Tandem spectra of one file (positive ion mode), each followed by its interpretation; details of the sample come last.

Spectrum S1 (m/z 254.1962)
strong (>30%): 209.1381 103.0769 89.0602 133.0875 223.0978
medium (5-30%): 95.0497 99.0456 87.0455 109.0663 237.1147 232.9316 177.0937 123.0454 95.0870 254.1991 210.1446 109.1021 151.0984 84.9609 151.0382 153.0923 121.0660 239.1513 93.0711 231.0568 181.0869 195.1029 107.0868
Tentative composition C11H28NO5+. tR 1.4 min.

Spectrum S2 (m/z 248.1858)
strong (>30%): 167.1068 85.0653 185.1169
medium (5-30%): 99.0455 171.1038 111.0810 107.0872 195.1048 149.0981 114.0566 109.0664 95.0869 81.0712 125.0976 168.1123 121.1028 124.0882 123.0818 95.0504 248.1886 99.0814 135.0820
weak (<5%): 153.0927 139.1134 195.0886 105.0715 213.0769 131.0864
Likely formula C12H22O4 ([M+NH4]+, ion C12H26NO4+). Confidence 0.83. tR 1.4 min.
Assigned peaks: 248.1886: precursor | 185.1169: C10H17O3+ loss of C2H9NO | 167.1068: C10H15O2+ loss of C2H11NO2 | 111.0810: C7H11O+ | 99.0814: C6H11O+ | 85.0653: C5H9O+

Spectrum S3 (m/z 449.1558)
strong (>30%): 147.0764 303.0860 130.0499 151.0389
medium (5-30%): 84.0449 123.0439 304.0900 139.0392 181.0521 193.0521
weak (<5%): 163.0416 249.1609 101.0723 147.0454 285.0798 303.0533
Likely formula C21H24N2O9 ([M+H]+, ion C21H25N2O9+). Confidence 0.88. tR 1.4 min.
Chance of each structure for C21H24N2O9 [M+H]+: NC(=O)CCC(NCc1c(O)cc(O)c2c1OC(c1ccc(O)c(O)c1)C(O)C2)C(=O)O (in silico) (0.15) | something else (0.85)
Assigned peaks: 303.0860: C16H15O6+ | 249.1609: C14H21N2O2+ | 151.0389: C8H7O3+ | 147.0764: C5H11N2O3+ | 139.0392: C7H7O3+ | 130.0499: C5H8NO3+ | 123.0439: C7H7O2+ | 84.0449: C4H6NO+

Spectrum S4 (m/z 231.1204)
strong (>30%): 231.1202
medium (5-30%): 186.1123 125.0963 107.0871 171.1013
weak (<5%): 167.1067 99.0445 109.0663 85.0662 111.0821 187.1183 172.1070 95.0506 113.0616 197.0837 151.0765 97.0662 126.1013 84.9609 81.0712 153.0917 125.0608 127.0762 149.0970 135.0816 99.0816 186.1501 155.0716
Ion formula C9H20NaO5+; adduct and structure open. This ion alone may not settle the call. tR 1.4 min.

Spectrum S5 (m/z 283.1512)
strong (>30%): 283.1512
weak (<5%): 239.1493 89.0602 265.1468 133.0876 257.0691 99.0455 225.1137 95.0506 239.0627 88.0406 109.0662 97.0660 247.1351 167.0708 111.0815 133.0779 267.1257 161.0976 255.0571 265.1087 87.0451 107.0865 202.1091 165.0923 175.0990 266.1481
Tentative composition C13H24NaO5+. This scan alone may not settle the call. tR 1.4 min.

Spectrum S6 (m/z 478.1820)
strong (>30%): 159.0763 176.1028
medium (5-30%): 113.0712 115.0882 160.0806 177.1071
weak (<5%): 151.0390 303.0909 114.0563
Small ions: 159.0763 C6H11N2O3+, 113.0712 C5H9N2O+. Formula: undetermined. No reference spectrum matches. tR 1.4 min.

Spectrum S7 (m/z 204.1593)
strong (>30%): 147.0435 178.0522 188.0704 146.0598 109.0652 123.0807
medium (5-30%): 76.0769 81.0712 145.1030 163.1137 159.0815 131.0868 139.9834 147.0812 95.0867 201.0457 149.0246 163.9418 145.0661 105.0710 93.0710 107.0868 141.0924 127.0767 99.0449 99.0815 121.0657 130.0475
Tentative composition C10H22NO3+. Some main peaks are unassigned, so the spectrum may be mixed. tR 1.5 min.

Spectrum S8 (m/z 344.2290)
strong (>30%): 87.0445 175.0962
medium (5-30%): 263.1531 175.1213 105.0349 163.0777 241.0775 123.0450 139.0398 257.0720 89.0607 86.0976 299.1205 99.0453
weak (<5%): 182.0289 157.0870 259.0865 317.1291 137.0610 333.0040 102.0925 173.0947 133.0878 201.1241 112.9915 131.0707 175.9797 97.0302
[M+NH4]+ of C14H30O8; best candidate, uncertain: heptaethylene glycol, OCCOCCOCCOCCOCCOCCOCCO. This scan alone may not settle the call. Confidence 0.58. tR 1.5 min.
Chance of each structure for C14H30O8 [M+NH4]+: heptaethylene glycol, OCCOCCOCCOCCOCCOCCOCCO (0.58) | something else (0.42)
Assigned peaks: 175.0962: C8H15O4+ | 157.0870: C8H13O3+ | 139.0398: C7H7O3+ | 123.0450: C7H7O2+ | 89.0607: C4H9O2+ | 87.0445: C4H7O2+

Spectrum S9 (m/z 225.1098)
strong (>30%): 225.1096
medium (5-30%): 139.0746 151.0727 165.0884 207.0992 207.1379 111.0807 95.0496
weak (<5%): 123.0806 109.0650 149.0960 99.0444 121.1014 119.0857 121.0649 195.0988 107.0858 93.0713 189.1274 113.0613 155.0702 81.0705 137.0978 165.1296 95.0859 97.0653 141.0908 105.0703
Tentative composition C10H18NaO4+. Confidence 0.65. tR 1.5 min.
Assigned peaks: 225.1096: precursor | 207.0992: C10H16NaO3+ loss of H2O | 195.0988: C9H16NaO3+ loss of CH2O | 165.0884: C8H14NaO2+ loss of C2H4O2 | 155.0702: C8H11O3+ loss of C2H7NaO | 151.0727: C7H12NaO2+ loss of C3H6O2 | 149.0960: C10H13O+ loss of H5NaO3 | 141.0908: C8H13O2+ loss of C2H5NaO2 | 139.0746: C8H11O2+ loss of C2H7NaO2 | 123.0806: C8H11O+ | 121.1014: C9H13+ | 121.0649: C8H9O+ | 119.0857: C9H11+ | 111.0807: C7H11O+ | 109.0650: C7H9O+ | 107.0858: C8H11+ | 105.0703: C8H9+ | 99.0444: C5H7O2+ | 97.0653: C6H9O+ | 95.0859: C7H11+ | 95.0496: C6H7O+ | 81.0705: C6H9+

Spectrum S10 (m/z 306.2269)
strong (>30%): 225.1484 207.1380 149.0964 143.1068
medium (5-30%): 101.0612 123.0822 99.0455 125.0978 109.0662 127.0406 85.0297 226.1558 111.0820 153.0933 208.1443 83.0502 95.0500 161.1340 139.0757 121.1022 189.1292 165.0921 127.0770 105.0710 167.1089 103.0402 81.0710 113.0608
Tentative composition C15H32NO5+. The call may need more than this one scan. Confidence 0.60. tR 1.5 min.
Assigned peaks: 225.1484: C13H21O3+ loss of C2H11NO2 | 207.1380: C13H19O2+ loss of C2H13NO3 | 165.0921: C10H13O2+ | 149.0964: C10H13O+ | 143.1068: C8H15O2+ | 139.0757: C8H11O2+ | 121.1022: C9H13+ | 113.0608: C6H9O2+ | 95.0500: C6H7O+ | 83.0502: C5H7O+

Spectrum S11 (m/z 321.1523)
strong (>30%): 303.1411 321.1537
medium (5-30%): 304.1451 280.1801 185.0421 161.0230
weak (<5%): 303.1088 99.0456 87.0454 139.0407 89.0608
Losses from the precursor: H2O to 303.1411. Tentative formulas, best first: C18H25O3S+ (score 0.10, explains 30%). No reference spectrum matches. tR 1.5 min.

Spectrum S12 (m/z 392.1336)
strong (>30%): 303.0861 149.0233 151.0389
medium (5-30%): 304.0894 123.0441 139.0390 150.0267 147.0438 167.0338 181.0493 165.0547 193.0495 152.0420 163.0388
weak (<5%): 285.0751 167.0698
Likely formula C19H18O8 ([M+NH4]+, ion C19H22NO8+). Confidence 0.89. tR 1.5 min.
Assigned peaks: 303.0861: C16H15O6+ loss of C3H7NO2 | 285.0751: C16H13O5+ | 193.0495: C10H9O4+ | 181.0493: C9H9O4+ | 167.0338: C8H7O4+ | 165.0547: C9H9O3+ | 163.0388: C9H7O3+ | 151.0389: C8H7O3+ | 149.0233: C8H5O3+ | 147.0438: C9H7O2+ | 139.0390: C7H7O3+ | 123.0441: C7H7O2+

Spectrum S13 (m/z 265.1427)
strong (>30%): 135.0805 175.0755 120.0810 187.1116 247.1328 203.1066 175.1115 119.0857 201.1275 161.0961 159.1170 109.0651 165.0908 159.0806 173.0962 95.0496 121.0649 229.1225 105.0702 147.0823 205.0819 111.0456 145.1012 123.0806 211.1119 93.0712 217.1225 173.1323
Losses from the precursor: H2O to 247.1328, 2 H2O to 229.1225, CH2O2 + H2O to 201.1275, C6H10O4 to 119.0857. Small ions: 173.1323 C13H17+, 159.1170 C12H15+, 145.1012 C11H13+, 135.0805 C9H11O+, 123.0806 C8H11O+, 121.0649 C8H9O+, 120.0810 C8H10N+, 119.0857 C9H11+, 109.0651 C7H9O+, 105.0702 C8H9+, 95.0496 C6H7O+. Possible markers: 120.0810 (phenylalanine immonium). Formula: undetermined. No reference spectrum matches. tR 1.6 min.

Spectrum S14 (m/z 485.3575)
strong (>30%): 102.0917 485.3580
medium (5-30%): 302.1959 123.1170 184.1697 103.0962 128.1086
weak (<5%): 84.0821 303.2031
Likely CC1(C)CC(OC(=O)CCC(=O)OC2CC(C)(C)N(CCO)C(C)(C)C2)CC(C)(C)N1CCO (C26H48N2O6, [M+H]+). Likely class: Piperidines. Confidence 0.72. tR 1.6 min.
Chance of each structure for C26H48N2O6 [M+H]+: CC1(C)CC(OC(=O)CCC(=O)OC2CC(C)(C)N(CCO)C(C)(C)C2)CC(C)(C)N1CCO (0.72) | CCON1C(C)(C)CC(OC(=O)CCC(=O)OC2CC(C)(C)N(OCC)C(C)(C)C2)CC1(C)C (0.04) | something else (0.24)
Assigned peaks: 485.3580: precursor | 302.1959: C15H28NO5+ | 184.1697: C11H22NO+ | 123.1170: C9H15+ | 102.0917: C5H12NO+

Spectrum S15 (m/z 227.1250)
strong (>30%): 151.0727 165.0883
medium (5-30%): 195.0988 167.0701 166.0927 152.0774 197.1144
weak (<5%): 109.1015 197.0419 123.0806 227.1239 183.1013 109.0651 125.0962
Losses from the precursor: CH4O to 195.0988. Tentative formulas, best first: C10H20NaO4+ (score 0.12, explains 80%). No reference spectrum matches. tR 1.6 min.

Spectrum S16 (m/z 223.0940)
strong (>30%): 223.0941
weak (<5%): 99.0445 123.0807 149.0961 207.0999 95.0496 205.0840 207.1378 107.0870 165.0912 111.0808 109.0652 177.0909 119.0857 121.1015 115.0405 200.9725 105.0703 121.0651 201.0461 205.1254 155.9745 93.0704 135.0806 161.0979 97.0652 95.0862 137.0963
Tentative composition C10H16NaO4+. Confidence 0.69. tR 1.6 min.
Assigned peaks: 223.0941: precursor | 205.0840: C10H14NaO3+ loss of H2O | 165.0912: C10H13O2+ loss of H3NaO2 | 149.0961: C10H13O+ loss of H3NaO3 | 137.0963: C9H13O+ loss of CH3NaO3 | 135.0806: C9H11O+ loss of CH5NaO3 | 123.0807: C8H11O+ | 121.1015: C9H13+ | 121.0651: C8H9O+ | 119.0857: C9H11+ | 111.0808: C7H11O+ | 109.0652: C7H9O+ | 105.0703: C8H9+ | 99.0445: C5H7O2+ | 97.0652: C6H9O+ | 95.0862: C7H11+ | 95.0496: C6H7O+ | 93.0704: C7H9+

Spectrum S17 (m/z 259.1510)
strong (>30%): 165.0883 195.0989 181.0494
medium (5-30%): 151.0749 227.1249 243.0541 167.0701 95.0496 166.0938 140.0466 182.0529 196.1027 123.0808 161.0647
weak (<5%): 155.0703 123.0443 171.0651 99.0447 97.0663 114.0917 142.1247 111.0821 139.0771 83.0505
Likely formula C9H18N6O3 ([M+H]+, ion C9H19N6O3+). Confidence 0.89. tR 1.6 min.
Chance of each structure for C9H18N6O3 [M+H]+: COCNc1nc(NCOC)nc(NCOC)n1 (0.45) | COCNc1nc(N)nc(N(COC)COC)n1 (0.24) | something else (0.31)
Assigned peaks: 227.1249: C8H15N6O2+ loss of CH4O | 195.0989: C7H11N6O+ loss of C2H8O2 | 165.0883: C6H9N6+ loss of C3H10O3 | 151.0749: C7H9N3O+•

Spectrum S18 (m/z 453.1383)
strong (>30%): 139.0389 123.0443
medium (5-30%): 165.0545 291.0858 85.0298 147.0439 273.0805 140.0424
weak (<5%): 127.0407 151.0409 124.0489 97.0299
[M+H]+ of C21H24O11; a weak lead is Catechin 7-O-glucopyranoside, OCC1OC(Oc2cc(O)c3c(c2)OC(c2ccc(O)c(O)c2)C(O)C3)C(O)C(O)C1O or something close to it. Likely class: Flavonoids. Confidence 0.50. tR 1.6 min.
Chance of each structure for C21H24O11 [M+H]+: Catechin 7-O-glucopyranoside, OCC1OC(Oc2cc(O)c3c(c2)OC(c2ccc(O)c(O)c2)C(O)C3)C(O)C(O)C1O (0.50) | Catechin-5-O-glucoside, OCC1OC(Oc2cc(O)cc3c2CC(O)C(c2ccc(O)c(O)c2)O3)C(O)C(O)C1O (0.17) | Catechin 4'-O-glucopyranoside, OCC1OC(Oc2ccc(C3Oc4cc(O)cc(O)c4CC3O)cc2O)C(O)C(O)C1O (0.07) | Catechin 3'-glucoside, OCC1OC(Oc2cc(C3Oc4cc(O)cc(O)c4CC3O)ccc2O)C(O)C(O)C1O (0.05) | something else (0.21)
Assigned peaks: 291.0858: C15H15O6+ | 165.0545: C9H9O3+ | 147.0439: C9H7O2+ | 139.0389: C7H7O3+ | 123.0443: C7H7O2+

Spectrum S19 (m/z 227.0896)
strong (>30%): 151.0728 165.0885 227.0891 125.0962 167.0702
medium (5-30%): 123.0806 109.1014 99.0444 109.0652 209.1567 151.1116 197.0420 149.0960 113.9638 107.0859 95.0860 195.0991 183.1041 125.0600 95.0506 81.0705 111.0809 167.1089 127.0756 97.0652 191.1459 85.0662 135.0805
Likely formula C9H16O5 ([M+Na]+, ion C9H16NaO5+). This ion alone may not settle the call. Confidence 0.81. tR 1.6 min.
Assigned peaks: 227.0891: precursor | 197.0420: C7H10NaO5+ loss of C2H6 | 167.0702: C9H11O3+ loss of H5NaO2 | 165.0885: C8H14NaO2+ loss of CH2O3 | 151.0728: C7H12NaO2+ loss of C2H4O3 | 135.0805: C9H11O+ loss of H5NaO4 | 127.0756: C7H11O2+ | 125.0962: C8H13O+ | 125.0600: C7H9O2+ | 123.0806: C8H11O+ | 111.0809: C7H11O+ | 109.1014: C8H13+ | 109.0652: C7H9O+ | 107.0859: C8H11+ | 99.0444: C5H7O2+ | 97.0652: C6H9O+ | 95.0860: C7H11+ | 81.0705: C6H9+

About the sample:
Study organism: Bike
Acquired on: Q Exactive
Preparation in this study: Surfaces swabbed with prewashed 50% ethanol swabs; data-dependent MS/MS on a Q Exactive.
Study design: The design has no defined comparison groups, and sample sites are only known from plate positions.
Setting: bike and helmet surfaces
Extract: 50% ethanol swab
Material: swab of bike, helmet or lock surface
Study: Wide MS Course Human Habitat Group 1
Repository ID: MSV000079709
